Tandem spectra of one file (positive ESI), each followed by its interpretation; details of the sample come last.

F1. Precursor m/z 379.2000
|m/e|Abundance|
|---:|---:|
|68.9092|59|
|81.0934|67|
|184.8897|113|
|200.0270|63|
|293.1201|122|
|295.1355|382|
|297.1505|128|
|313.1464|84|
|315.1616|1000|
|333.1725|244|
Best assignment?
Ranked ion formulas (unconfirmed): C23H27N2O3+ 0.09. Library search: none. It comes off at 7.8 min.

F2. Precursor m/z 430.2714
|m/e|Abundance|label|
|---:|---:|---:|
|65.0128|68||
|71.0857|64|C5H11+|
|81.0701|94|C6H9+|
|90.9769|256||
|91.9101|72||
|95.0856|83|C7H11+|
|129.0340|63|C9H5O+|
|149.0963|1000|C10H13O+|
|150.0995|132||
|151.0769|82||
|158.9641|111||
|226.9524|82||
|303.1320|66||
|345.2367|107||
|412.3323|94||
Annotation?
C24H41KNO3+; most likely C24H41NO3 as [M+K]+. No structure assigned. Class: Benzene and substituted derivatives. Another ion of the same compound would help confirm this. Confidence 0.85. It comes off at 7.0 min.

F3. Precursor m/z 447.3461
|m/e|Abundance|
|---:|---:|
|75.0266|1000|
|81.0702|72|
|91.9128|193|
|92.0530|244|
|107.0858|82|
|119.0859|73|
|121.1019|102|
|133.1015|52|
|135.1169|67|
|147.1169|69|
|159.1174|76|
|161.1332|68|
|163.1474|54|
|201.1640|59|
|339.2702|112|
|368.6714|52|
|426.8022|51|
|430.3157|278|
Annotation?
By mass alone: 161.1332 C12H17+, 159.1174 C12H15+, 147.1169 C11H15+, 135.1169 C10H15+, 133.1015 C10H13+, 121.1019 C9H13+, 119.0859 C9H11+, 107.0858 C8H11+, 81.0702 C6H9+. No confident formula. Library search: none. It comes off at 5.4 min.

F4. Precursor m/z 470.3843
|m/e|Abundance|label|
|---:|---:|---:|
|81.0701|184|C6H9+|
|95.0856|533|C7H11+|
|109.1015|315|C8H13+|
|121.1014|211|C9H13+|
|123.1166|156|C9H15+|
|145.1011|183|C11H13+|
|166.0874|189|C9H12NO2+|
|173.1328|214|C13H17+|
|174.0197|142||
|182.0946|174|C10H14O3+•|
|345.1817|884||
|381.3170|1000|C27H41O+|
|399.3251|968|C27H43O2+|
|418.3974|173||
|453.2988|187||
Best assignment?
Ion formula probably C27H52NO5+. Confidence 0.60. It comes off at 5.1 min.

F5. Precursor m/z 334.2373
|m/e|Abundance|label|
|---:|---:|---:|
|81.0702|810|C6H9+|
|105.0699|663|C8H9+|
|121.1015|929|C9H13+|
|145.1019|645|C11H13+|
|149.0957|636|C10H13O+|
|167.9945|695||
|189.1277|844|C13H17O+|
|253.1966|692|C19H25+|
|271.2066|1000|C19H27O+|
|299.1984|788||
Identity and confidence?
[M+NH4]+ of C20H28O3; best candidate, uncertain: CC(C)(O)c1ccc2c(c1)CCC1C(C)(C(=O)O)CCCC21C. Class: Prenol lipids. Confidence 0.64. It comes off at 5.3 min.
Chance of each structure for C20H28O3 [M+NH4]+: 0.64 CC(C)(O)c1ccc2c(c1)CCC1C(C)(C(=O)O)CCCC21C; 0.05 C=CC1(C)CCC2=C(CCC3C(C)(C(=O)O)CCCC23C)C1=O; 0.03 CC(C)C1=CCC2C(=CCC3C(C)(C(=O)O)CCCC23C)C1=O; 0.28 something else

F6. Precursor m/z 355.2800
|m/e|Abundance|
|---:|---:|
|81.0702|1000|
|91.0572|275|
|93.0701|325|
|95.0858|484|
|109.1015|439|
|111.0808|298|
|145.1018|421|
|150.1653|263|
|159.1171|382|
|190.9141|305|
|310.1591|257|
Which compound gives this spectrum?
Reads as siloxane background ion. This scan alone may not settle the call. Confidence 0.91. It comes off at 6.7 min.

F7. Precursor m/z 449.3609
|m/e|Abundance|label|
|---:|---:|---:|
|85.9793|45||
|151.0755|1000|C9H11O2+|
|153.0546|189|C8H9O3+|
|360.3273|66||
Annotation?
Ion formula probably C28H49O4+. This scan alone may not settle the call. Confidence 0.79. It comes off at 7.5 min.

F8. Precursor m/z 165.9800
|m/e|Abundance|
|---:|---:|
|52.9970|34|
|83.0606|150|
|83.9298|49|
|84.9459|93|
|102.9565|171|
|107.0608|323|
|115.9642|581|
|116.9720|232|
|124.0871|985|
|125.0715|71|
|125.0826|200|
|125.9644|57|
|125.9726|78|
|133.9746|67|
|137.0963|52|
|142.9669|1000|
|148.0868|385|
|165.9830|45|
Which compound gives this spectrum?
No confident formula. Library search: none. It comes off at 8.6 min.

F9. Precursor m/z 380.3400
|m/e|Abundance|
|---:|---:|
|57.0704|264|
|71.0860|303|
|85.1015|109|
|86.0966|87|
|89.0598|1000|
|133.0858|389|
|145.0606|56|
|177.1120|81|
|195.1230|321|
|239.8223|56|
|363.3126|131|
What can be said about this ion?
By mass alone: 145.0606 C5H9N2O3+, 89.0598 C4H9O2+, 86.0966 C5H12N+, 85.1015 C6H13+, 71.0860 C5H11+, 57.0704 C4H9+. Commonly read as 89.0598 (polyethylene glycol unit), though other structures fit. No confident formula. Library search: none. It comes off at 7.1 min.

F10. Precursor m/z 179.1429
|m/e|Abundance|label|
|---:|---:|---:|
|56.9653|719||
|67.0546|445|C5H7+|
|72.9375|340||
|81.0701|711|C6H9+|
|90.9478|167||
|91.0544|137|C7H7+|
|95.0857|668|C7H11+|
|97.9913|424||
|109.1012|265|C8H13+|
|113.9637|529||
|116.0019|199||
|119.0492|131||
|119.0860|202|C9H11+|
|131.9743|235||
|133.1014|173|C10H13+|
|155.9750|215||
|161.1327|591|C12H17+|
|179.1430|1000|C12H19O+ precursor|
Identity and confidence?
Composition C12H19O+; not identified further. Confidence 0.99. It comes off at 7.2 min.
Chance of each structure for C12H18O [M+H]+: 0.22 2-cyclohexylidenecyclohexan-1-one, O=C1CCCCC1=C1CCCCC1; 0.05 dodeca-2,4,6-trienal, CCCCCC=CC=CC=CC=O; 0.73 something else

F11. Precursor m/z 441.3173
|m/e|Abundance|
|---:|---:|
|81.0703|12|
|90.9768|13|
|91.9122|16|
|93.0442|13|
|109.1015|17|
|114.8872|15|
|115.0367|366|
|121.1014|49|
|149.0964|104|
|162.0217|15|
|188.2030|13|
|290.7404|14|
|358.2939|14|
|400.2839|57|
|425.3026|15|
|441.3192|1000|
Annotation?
By mass alone: 149.0964 C10H13O+, 121.1014 C9H13+. No confident formula. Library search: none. It comes off at 6.6 min.

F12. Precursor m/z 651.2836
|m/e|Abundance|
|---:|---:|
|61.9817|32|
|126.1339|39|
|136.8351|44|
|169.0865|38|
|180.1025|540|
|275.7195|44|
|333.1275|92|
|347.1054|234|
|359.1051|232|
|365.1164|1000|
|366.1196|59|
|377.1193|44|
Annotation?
Ranked ion formulas (unconfirmed): C40H40N2NaO5+ 0.37. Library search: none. It comes off at 5.2 min.

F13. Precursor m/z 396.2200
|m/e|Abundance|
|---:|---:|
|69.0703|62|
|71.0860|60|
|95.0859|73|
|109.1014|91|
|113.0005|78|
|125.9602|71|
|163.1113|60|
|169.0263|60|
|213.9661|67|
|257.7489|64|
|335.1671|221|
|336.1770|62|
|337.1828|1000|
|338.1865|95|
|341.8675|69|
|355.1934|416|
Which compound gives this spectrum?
Ranked ion formulas (unconfirmed): C21H34NO4S+ 0.63. The first would be C21H33NO4S as [M+H]+. If C21H34NO4S+: peaks explained: 355.1934 C19H31O4S+, 337.1828 C19H29O3S+, 335.1671 C19H27O3S+, 163.1113 C11H15O+, 109.1014 C8H13+, 95.0859 C7H11+, 71.0860 C5H11+, 69.0703 C5H9+. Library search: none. It comes off at 7.0 min.

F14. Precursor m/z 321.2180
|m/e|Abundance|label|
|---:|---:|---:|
|55.0547|24||
|83.0856|42|C6H11+|
|85.0472|23||
|119.0857|23||
|122.0966|446|C8H12N+|
|123.0804|26||
|126.0917|38||
|164.1071|31||
|196.1335|1000|C11H18NO2+|
|197.1365|27||
|207.1118|24||
|229.1580|24||
|247.1831|27||
|274.2260|22||
|321.2155|111|C18H29N2O3+ precursor|
What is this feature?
C18H29N2O3+; most likely C18H28N2O3 as [M+H]+. No structure assigned. Confidence 0.86. It comes off at 4.9 min.

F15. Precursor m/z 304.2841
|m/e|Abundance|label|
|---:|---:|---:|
|56.0501|49|C3H6N+|
|58.0660|37|C3H8N+|
|60.9482|32||
|66.9252|38||
|71.0864|30|C5H11+|
|74.0604|63|C3H8NO+|
|81.0705|39|C6H9+|
|83.0861|35|C6H11+|
|88.0762|159|C4H10NO+|
|95.0859|51|C7H11+|
|118.0862|36|C5H12NO2+|
|121.1012|44|C9H13+|
|122.0819|79|C4H12NO3+|
|180.1023|348||
|256.2634|479|C16H34NO+|
|287.2051|142||
|304.2839|1000|C17H38NO3+ precursor|
What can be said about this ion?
Ion formula probably C17H38NO3+. This scan alone may not settle the call. Confidence 0.77. It comes off at 5.4 min.
Chance of each structure for C17H37NO3 [M+H]+: 0.37 N,N-bis(2-hydroxyethyl)tridecan-1-amine oxide, CCCCCCCCCCCCC[N+]([O-])(CCO)CCO; 0.63 something else

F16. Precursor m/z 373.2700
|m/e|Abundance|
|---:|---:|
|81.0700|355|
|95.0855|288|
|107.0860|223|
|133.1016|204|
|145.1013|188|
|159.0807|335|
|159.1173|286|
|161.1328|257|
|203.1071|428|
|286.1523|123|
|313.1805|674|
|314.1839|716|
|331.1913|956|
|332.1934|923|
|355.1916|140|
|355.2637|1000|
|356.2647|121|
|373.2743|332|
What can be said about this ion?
By mass alone: 161.1328 C12H17+, 159.1173 C12H15+, 145.1013 C11H13+, 133.1016 C10H13+, 107.0860 C8H11+, 95.0855 C7H11+, 81.0700 C6H9+. No confident formula. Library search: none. It comes off at 4.6 min.

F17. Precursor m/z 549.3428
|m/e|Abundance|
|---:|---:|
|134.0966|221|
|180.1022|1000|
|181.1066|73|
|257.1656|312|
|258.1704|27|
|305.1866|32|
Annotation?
By mass alone: 134.0966 C9H12N+. Ranked ion formulas (unconfirmed): C32H45N4O4+ 0.08. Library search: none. It comes off at 5.1 min.

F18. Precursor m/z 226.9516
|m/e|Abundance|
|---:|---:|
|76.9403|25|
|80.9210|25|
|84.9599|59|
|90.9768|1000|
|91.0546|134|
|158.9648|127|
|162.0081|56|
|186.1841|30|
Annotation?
Reads as inorganic or metal-containing ion. Confidence 0.80. It comes off at 5.7 min.

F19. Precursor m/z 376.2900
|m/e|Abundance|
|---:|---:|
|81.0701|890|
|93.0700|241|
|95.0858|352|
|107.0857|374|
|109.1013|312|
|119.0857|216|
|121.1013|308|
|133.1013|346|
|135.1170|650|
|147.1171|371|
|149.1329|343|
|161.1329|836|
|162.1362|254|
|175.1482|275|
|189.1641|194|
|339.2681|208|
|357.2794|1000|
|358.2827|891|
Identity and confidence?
By mass alone: 161.1329 C12H17+, 149.1329 C11H17+, 147.1171 C11H15+, 135.1170 C10H15+, 133.1013 C10H13+, 121.1013 C9H13+, 119.0857 C9H11+, 109.1013 C8H13+, 107.0857 C8H11+, 95.0858 C7H11+, 93.0700 C7H9+, 81.0701 C6H9+. No confident formula. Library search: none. It comes off at 5.1 min.

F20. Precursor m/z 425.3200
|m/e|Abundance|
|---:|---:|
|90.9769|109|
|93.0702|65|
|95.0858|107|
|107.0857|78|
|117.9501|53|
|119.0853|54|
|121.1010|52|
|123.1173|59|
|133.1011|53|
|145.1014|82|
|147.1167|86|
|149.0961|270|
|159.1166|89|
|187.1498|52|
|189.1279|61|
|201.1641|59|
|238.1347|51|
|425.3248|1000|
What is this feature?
By mass alone: 159.1166 C12H15+, 147.1167 C11H15+, 145.1014 C11H13+, 133.1011 C10H13+, 123.1173 C9H15+, 121.1010 C9H13+, 119.0853 C9H11+, 107.0857 C8H11+, 95.0858 C7H11+, 93.0702 C7H9+. No confident formula. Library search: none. It comes off at 5.6 min.

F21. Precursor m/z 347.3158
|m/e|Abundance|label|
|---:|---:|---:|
|57.0704|229|C4H9+|
|64.9777|112||
|71.0860|151|C5H11+|
|85.1014|97|C6H13+|
|89.0599|1000||
|90.9768|276||
|133.0866|124||
|151.0971|318|C6H15O4+|
|326.1160|83||
What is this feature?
Tentatively 2-[2-(2-tetradecoxyethoxy)ethoxy]ethanol, CCCCCCCCCCCCCCOCCOCCOCCO or a related isomer (C20H42O4, [M+H]+). Class: Organooxygen compounds. Confidence 0.69. It comes off at 8.0 min.
Chance of each structure for C20H42O4 [M+H]+: 0.69 2-[2-(2-tetradecoxyethoxy)ethoxy]ethanol, CCCCCCCCCCCCCCOCCOCCOCCO; 0.31 something else

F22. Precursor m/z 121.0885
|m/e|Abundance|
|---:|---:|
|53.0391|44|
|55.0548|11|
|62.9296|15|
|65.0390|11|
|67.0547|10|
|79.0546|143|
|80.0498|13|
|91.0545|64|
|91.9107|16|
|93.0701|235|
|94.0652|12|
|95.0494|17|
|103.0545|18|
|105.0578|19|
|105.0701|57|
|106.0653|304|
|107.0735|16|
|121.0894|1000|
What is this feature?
By mass alone: 106.0653 C7H8N+, 105.0701 C8H9+, 93.0701 C7H9+, 91.0545 C7H7+, 79.0546 C6H7+, 53.0391 C4H5+. Commonly read as 91.0545 (benzyl or tropylium), though other structures fit. No confident formula. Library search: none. It comes off at 5.2 min.

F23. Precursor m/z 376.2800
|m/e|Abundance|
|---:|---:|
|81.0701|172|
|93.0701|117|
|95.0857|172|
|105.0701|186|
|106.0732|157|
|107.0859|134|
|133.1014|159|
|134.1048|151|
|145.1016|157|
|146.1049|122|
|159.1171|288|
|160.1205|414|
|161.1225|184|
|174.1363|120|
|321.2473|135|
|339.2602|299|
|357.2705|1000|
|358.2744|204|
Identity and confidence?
By mass alone: 159.1171 C12H15+, 145.1016 C11H13+, 133.1014 C10H13+, 107.0859 C8H11+, 105.0701 C8H9+, 95.0857 C7H11+, 93.0701 C7H9+, 81.0701 C6H9+. No confident formula. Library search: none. It comes off at 5.3 min.

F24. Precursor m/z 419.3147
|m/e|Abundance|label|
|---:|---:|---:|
|164.0836|233|C10H12O2+•|
|165.0912|1000|C10H13O2+|
|166.0948|137||
|378.3338|60||
|400.2983|28||
|401.2993|55||
|419.3100|142||
Best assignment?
C26H43O4+; most likely C26H42O4 as [M+H]+. No structure assigned. Confidence 0.75. It comes off at 7.7 min.
Chance of each structure for C26H42O4 [M+H]+: 0.50 11'-Carboxy-alpha-chromanol, Cc1c(C)c2c(c(C)c1O)CCC(C)(CCCC(C)CCCC(C)CCC(=O)O)O2; 0.03 CCCCCCOCCCCCCC(=O)C1(C)CCc2c(C)c(O)c(C)c(C)c2O1; 0.47 something else

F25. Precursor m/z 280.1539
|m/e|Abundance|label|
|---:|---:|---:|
|57.0704|52|C4H9+|
|67.0546|294|C5H7+|
|69.0703|106|C5H9+|
|81.0701|450|C6H9+|
|83.0857|65|C6H11+|
|95.0857|361|C7H11+|
|98.0605|219|C5H8NO+|
|109.1013|122|C8H13+|
|113.0963|65|C7H13O+|
|121.1017|54|C9H13+|
|123.1168|55|C9H15+|
|133.1017|58|C10H13+|
|192.1020|52|C11H14NO2+|
|206.0810|161|C11H12NO3+|
|220.1331|142|C13H18NO2+|
|224.0925|64|C11H14NO4+|
|262.1441|247|C15H20NO3+|
|280.1548|1000|C15H22NO4+ precursor|
Annotation?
Ion formula probably C15H22NO4+. This scan alone may not settle the call. Confidence 0.73. It comes off at 4.5 min.

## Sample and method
Organism: Rattus norvegicus
Acquired on: Q Exactive
Preparation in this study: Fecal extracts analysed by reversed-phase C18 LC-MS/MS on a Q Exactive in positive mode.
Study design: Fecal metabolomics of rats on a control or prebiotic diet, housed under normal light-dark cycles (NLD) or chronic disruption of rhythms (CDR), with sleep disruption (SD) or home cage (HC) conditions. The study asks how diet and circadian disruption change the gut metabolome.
This injection: setting: normal light-dark cycle; material: feces; treatment: prebiotic diet
Study: ONR Primary - Rat - fecal
